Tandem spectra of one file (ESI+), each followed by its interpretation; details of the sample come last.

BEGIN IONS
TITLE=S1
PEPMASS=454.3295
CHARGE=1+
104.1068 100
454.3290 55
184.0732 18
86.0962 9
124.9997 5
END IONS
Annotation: Likely the lipid LPC O-14:0 (C22H48NO6P, [M+H]+). Confidence 0.74. RT = 9.2 min.
Peak assignments: 454.3290 = C22H49NO6P+ precursor | 184.0732 = C5H15NO4P+ | 124.9997 = C2H6O4P+ | 104.1068 = C5H14NO+ | 86.0962 = C5H12N+

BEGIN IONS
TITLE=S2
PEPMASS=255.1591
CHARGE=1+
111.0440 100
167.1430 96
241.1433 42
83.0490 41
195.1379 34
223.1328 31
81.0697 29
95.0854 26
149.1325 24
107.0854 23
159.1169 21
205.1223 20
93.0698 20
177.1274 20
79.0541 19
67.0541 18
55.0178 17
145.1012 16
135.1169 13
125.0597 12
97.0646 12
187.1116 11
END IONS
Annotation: Ion C14H23O4+, likely [M+H]+ of C14H22O4; structure open. Confidence 0.80. RT = 9.2 min.
Peak assignments: 241.1433 = C13H21O4+ loss of CH2 | 223.1328 = C13H19O3+ loss of CH4O | 205.1223 = C13H17O2+ loss of CH6O2 | 195.1379 = C12H19O2+ loss of C2H4O2 | 187.1116 = C13H15O+ loss of CH8O3 | 177.1274 = C12H17O+ loss of C2H6O3 | 167.1430 = C11H19O+ loss of C3H4O3 | 159.1169 = C12H15+ loss of C2H8O4 | 149.1325 = C11H17+ loss of C3H6O4 | 145.1012 = C11H13+ loss of C3H10O4 | 135.1169 = C10H15+ loss of C4H8O4 | 125.0597 = C7H9O2+ loss of C7H14O2 | 111.0440 = C6H7O2+ loss of C8H16O2 | 107.0854 = C8H11+ loss of C6H12O4 | 97.0646 = C6H9O+ loss of C8H14O3 | 95.0854 = C7H11+ loss of C7H12O4 | 93.0698 = C7H9+ loss of C7H14O4 | 83.0490 = C5H7O+ loss of C9H16O3 | 81.0697 = C6H9+ loss of C8H14O4 | 79.0541 = C6H7+ loss of C8H16O4 | 67.0541 = C5H7+ loss of C9H16O4 | 55.0178 = C3H3O+

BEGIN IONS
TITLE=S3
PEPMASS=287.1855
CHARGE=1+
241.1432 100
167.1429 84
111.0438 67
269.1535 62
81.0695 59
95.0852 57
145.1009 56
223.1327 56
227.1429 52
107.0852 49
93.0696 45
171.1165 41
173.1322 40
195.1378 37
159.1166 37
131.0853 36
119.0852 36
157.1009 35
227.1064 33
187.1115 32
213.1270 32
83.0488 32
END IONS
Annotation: Ion C15H27O5+, likely [M+H]+ of C15H26O5; structure open. Confidence 0.87. RT = 9.3 min.
Peak assignments: 241.1432 = C13H21O4+ loss of C2H6O | 223.1327 = C13H19O3+ loss of C2H8O2 | 195.1378 = C12H19O2+ loss of C3H8O3 | 187.1115 = C13H15O+ loss of C2H12O4 | 173.1322 = C13H17+ loss of C2H10O5 | 171.1165 = C13H15+ loss of C2H12O5 | 167.1429 = C11H19O+ loss of C4H8O4 | 159.1166 = C12H15+ loss of C3H12O5 | 157.1009 = C12H13+ loss of C3H14O5 | 145.1009 = C11H13+ loss of C4H14O5 | 131.0853 = C10H11+ loss of C5H16O5 | 119.0852 = C9H11+ loss of C6H16O5 | 111.0438 = C6H7O2+ loss of C9H20O3 | 107.0852 = C8H11+ loss of C7H16O5 | 95.0852 = C7H11+ loss of C8H16O5 | 93.0696 = C7H9+ loss of C8H18O5 | 83.0488 = C5H7O+ | 81.0695 = C6H9+

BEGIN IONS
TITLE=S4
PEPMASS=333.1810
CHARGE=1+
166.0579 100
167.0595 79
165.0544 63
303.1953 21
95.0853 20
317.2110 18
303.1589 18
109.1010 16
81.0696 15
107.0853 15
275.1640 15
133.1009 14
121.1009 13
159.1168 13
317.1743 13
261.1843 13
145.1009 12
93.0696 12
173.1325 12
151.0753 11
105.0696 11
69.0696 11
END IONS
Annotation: Reads as calcium adduct ion (CaC12H29N4O4+). Confidence 0.52. RT = 9.3 min

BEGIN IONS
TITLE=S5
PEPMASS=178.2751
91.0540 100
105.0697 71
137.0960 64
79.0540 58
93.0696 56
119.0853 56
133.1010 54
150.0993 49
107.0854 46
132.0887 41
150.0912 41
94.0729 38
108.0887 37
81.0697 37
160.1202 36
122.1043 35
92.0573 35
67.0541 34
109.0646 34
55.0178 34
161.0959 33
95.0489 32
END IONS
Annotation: Unassigned. RT = 9.3 min

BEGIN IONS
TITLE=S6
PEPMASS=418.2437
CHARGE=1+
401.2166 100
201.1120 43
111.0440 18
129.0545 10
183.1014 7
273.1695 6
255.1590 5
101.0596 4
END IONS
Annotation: [M+NH4]+ of C20H32O8; best candidate, uncertain: (AA-BD)2 cylic, O=C1CCCCC(=O)OCCCCOC(=O)CCCCC(=O)OCCCCO1. Likely class: Carboxylic acids and derivatives. Confidence 0.70. RT = 9.3 min.
Peak assignments: 401.2166 = C20H33O8+ loss of NH3 | 273.1695 = C14H25O5+ loss of C6H11NO3 | 255.1590 = C14H23O4+ loss of C6H13NO4 | 201.1120 = C10H17O4+ | 183.1014 = C10H15O3+ | 129.0545 = C6H9O3+ | 111.0440 = C6H7O2+ | 101.0596 = C5H9O2+
Structure candidates for C20H32O8 [M+NH4]+, most likely first: (AA-BD)2 cylic, O=C1CCCCC(=O)OCCCCOC(=O)CCCCC(=O)OCCCCO1 (0.70) | something else (0.30)

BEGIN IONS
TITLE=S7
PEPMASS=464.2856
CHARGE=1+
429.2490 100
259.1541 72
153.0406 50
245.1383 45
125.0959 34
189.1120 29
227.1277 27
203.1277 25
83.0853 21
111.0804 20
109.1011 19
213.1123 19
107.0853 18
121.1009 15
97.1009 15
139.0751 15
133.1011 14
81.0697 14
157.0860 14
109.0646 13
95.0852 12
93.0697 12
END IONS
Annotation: The ion is C22H42NO9+. Confidence 1.00. RT = 9.3 min.
Peak assignments: 259.1541 = C13H23O5+ | 245.1383 = C12H21O5+ | 227.1277 = C12H19O4+ | 213.1123 = C11H17O4+ | 203.1277 = C10H19O4+ | 189.1120 = C9H17O4+ | 157.0860 = C8H13O3+ | 139.0751 = C8H11O2+ | 133.1011 = C10H13+ | 125.0959 = C8H13O+ | 121.1009 = C9H13+ | 111.0804 = C7H11O+ | 109.1011 = C8H13+ | 109.0646 = C7H9O+ | 107.0853 = C8H11+ | 97.1009 = C7H13+ | 95.0852 = C7H11+ | 93.0697 = C7H9+ | 83.0853 = C6H11+ | 81.0697 = C6H9+

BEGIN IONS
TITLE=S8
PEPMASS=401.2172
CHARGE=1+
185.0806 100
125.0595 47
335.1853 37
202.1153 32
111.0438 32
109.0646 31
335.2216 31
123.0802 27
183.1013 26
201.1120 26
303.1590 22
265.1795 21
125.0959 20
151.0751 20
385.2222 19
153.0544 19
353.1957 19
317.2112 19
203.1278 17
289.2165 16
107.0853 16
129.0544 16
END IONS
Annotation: Ion C20H33O8+, likely [M+H]+ of C20H32O8; structure open. Confidence 0.79. RT = 9.4 min.
Peak assignments: 353.1957 = C19H29O6+ loss of CH4O2 | 335.1853 = C19H27O5+ loss of CH6O3 | 303.1590 = C18H23O4+ loss of C2H10O4 | 289.2165 = C19H29O2+ loss of CH4O6 | 265.1795 = C16H25O3+ loss of C4H8O5 | 203.1278 = C10H19O4+ loss of C10H14O4 | 201.1120 = C10H17O4+ | 185.0806 = C9H13O4+ | 183.1013 = C10H15O3+ | 153.0544 = C8H9O3+ | 151.0751 = C9H11O2+ | 129.0544 = C6H9O3+ | 125.0959 = C8H13O+ | 125.0595 = C7H9O2+ | 123.0802 = C8H11O+ | 111.0438 = C6H7O2+ | 109.0646 = C7H9O+ | 107.0853 = C8H11+

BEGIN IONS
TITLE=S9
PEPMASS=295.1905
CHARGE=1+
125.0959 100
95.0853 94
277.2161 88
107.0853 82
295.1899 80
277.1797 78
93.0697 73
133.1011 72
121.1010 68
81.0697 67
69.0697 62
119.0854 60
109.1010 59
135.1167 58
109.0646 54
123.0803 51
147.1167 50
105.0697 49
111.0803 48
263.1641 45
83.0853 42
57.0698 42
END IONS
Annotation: Ion C17H27O4+, likely [M+H]+ of C17H26O4; structure open. Confidence 0.84. RT = 9.4 min.
Peak assignments: 295.1899 = C17H27O4+ precursor | 277.1797 = C17H25O3+ loss of H2O | 263.1641 = C16H23O3+ loss of CH4O | 147.1167 = C11H15+ loss of C6H12O4 | 135.1167 = C10H15+ loss of C7H12O4 | 133.1011 = C10H13+ loss of C7H14O4 | 125.0959 = C8H13O+ loss of C9H14O3 | 123.0803 = C8H11O+ loss of C9H16O3 | 121.1010 = C9H13+ loss of C8H14O4 | 119.0854 = C9H11+ loss of C8H16O4 | 111.0803 = C7H11O+ loss of C10H16O3 | 109.1010 = C8H13+ loss of C9H14O4 | 109.0646 = C7H9O+ loss of C10H18O3 | 107.0853 = C8H11+ loss of C9H16O4 | 105.0697 = C8H9+ loss of C9H18O4 | 95.0853 = C7H11+ | 93.0697 = C7H9+ | 83.0853 = C6H11+ | 81.0697 = C6H9+ | 69.0697 = C5H9+ | 57.0698 = C4H9+

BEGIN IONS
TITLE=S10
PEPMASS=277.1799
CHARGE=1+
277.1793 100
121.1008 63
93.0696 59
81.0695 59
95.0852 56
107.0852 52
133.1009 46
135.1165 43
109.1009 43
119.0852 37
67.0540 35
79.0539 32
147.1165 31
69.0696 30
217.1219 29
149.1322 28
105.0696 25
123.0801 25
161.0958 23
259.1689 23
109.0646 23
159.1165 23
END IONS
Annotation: The ion is C17H25O3+. This scan alone may not settle the call. Confidence 0.97. RT = 9.4 min.
Peak assignments: 277.1793 = C17H25O3+ precursor | 259.1689 = C17H23O2+ loss of H2O | 217.1219 = C14H17O2+ loss of C3H8O | 161.0958 = C11H13O+ loss of C6H12O2 | 159.1165 = C12H15+ loss of C5H10O3 | 149.1322 = C11H17+ loss of C6H8O3 | 147.1165 = C11H15+ loss of C6H10O3 | 135.1165 = C10H15+ loss of C7H10O3 | 133.1009 = C10H13+ loss of C7H12O3 | 123.0801 = C8H11O+ loss of C9H14O2 | 121.1008 = C9H13+ loss of C8H12O3 | 119.0852 = C9H11+ loss of C8H14O3 | 109.1009 = C8H13+ loss of C9H12O3 | 109.0646 = C7H9O+ loss of C10H16O2 | 107.0852 = C8H11+ loss of C9H14O3 | 105.0696 = C8H9+ loss of C9H16O3 | 95.0852 = C7H11+ loss of C10H14O3 | 93.0696 = C7H9+ loss of C10H16O3 | 81.0695 = C6H9+ loss of C11H16O3 | 79.0539 = C6H7+ loss of C11H18O3 | 69.0696 = C5H9+ | 67.0540 = C5H7+

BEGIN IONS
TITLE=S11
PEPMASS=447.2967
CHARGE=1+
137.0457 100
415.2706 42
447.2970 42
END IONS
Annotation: Losses from the precursor: CH4O to 415.2706. Ranked ion formulas (unconfirmed): C24H39N4O4+ (score 0.57, explains 97%). If right, neutral C24H38N4O4, [M+H]+. If C24H39N4O4+: main product ions: 415.2706 C23H35N4O3+, 137.0457 C5H5N4O+. RT = 9.4 min

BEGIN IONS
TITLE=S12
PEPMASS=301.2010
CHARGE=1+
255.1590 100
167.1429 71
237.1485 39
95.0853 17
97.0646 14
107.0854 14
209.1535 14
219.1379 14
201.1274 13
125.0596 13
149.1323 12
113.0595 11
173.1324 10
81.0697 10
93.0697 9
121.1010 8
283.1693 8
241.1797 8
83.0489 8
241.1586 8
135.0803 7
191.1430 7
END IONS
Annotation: Ion C16H29O5+, likely [M+H]+ of C16H28O5; structure open. Confidence 0.87. RT = 9.5 min.
Peak assignments: 255.1590 = C14H23O4+ loss of C2H6O | 241.1797 = C14H25O3+ loss of C2H4O2 | 237.1485 = C14H21O3+ loss of C2H8O2 | 219.1379 = C14H19O2+ loss of C2H10O3 | 209.1535 = C13H21O2+ loss of C3H8O3 | 201.1274 = C14H17O+ loss of C2H12O4 | 191.1430 = C13H19O+ loss of C3H10O4 | 173.1324 = C13H17+ loss of C3H12O5 | 167.1429 = C11H19O+ loss of C5H10O4 | 149.1323 = C11H17+ loss of C5H12O5 | 135.0803 = C9H11O+ loss of C7H18O4 | 125.0596 = C7H9O2+ loss of C9H20O3 | 121.1010 = C9H13+ loss of C7H16O5 | 113.0595 = C6H9O2+ loss of C10H20O3 | 107.0854 = C8H11+ loss of C8H18O5 | 97.0646 = C6H9O+ | 95.0853 = C7H11+ | 93.0697 = C7H9+ | 83.0489 = C5H7O+ | 81.0697 = C6H9+

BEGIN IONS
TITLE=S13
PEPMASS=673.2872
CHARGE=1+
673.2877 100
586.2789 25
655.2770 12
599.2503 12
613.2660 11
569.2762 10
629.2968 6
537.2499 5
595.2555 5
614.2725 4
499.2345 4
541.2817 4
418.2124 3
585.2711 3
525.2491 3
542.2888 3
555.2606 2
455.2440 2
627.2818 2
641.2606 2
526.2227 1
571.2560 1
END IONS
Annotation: Losses from the precursor: CO2 to 629.2968, C2H4O2 to 613.2660. Ranked ion formulas (unconfirmed): C36H41N4O9+ (score 0.34, explains 100%). RT = 9.5 min

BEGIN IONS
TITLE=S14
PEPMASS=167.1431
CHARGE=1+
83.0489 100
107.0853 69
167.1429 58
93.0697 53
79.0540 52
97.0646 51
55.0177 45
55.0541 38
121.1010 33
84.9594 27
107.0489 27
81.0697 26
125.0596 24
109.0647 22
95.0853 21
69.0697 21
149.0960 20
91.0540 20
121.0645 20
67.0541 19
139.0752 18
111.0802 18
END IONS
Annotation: Ion C11H19O+, likely [M+H]+ of C11H18O; structure open. Confidence 0.74. RT = 9.5 min.
Peak assignments: 167.1429 = C11H19O+ precursor | 121.1010 = C9H13+ loss of C2H6O | 111.0802 = C7H11O+ loss of C4H8 | 109.0647 = C7H9O+ loss of C4H10 | 107.0853 = C8H11+ loss of C3H8O | 97.0646 = C6H9O+ loss of C5H10 | 95.0853 = C7H11+ loss of C4H8O | 93.0697 = C7H9+ loss of C4H10O | 91.0540 = C7H7+ loss of C4H12O | 83.0489 = C5H7O+ loss of C6H12 | 81.0697 = C6H9+ loss of C5H10O | 79.0540 = C6H7+ loss of C5H12O | 69.0697 = C5H9+ loss of C6H10O | 67.0541 = C5H7+ loss of C6H12O | 55.0541 = C4H7+ loss of C7H12O | 55.0177 = C3H3O+ loss of C8H16
Structure candidates for C11H18O [M+H]+, most likely first: 2,4-Undecadienal, CCCCCCC=CC=CC=O (0.43) | undec-4-en-1-yn-3-ol, C#CC(O)C=CCCCCCC (0.11) | something else (0.46)

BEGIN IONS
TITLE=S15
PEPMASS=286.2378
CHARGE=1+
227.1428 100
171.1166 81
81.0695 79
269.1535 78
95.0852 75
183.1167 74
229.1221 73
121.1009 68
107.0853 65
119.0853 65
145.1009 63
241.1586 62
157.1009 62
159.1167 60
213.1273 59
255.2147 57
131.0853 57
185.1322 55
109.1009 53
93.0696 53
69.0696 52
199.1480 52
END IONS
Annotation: Tentative composition C16H32NO3+. Some main peaks are unassigned, so the spectrum may be mixed. RT = 9.5 min

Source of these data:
Instrument: Orbitrap Fusion Lumos
Material: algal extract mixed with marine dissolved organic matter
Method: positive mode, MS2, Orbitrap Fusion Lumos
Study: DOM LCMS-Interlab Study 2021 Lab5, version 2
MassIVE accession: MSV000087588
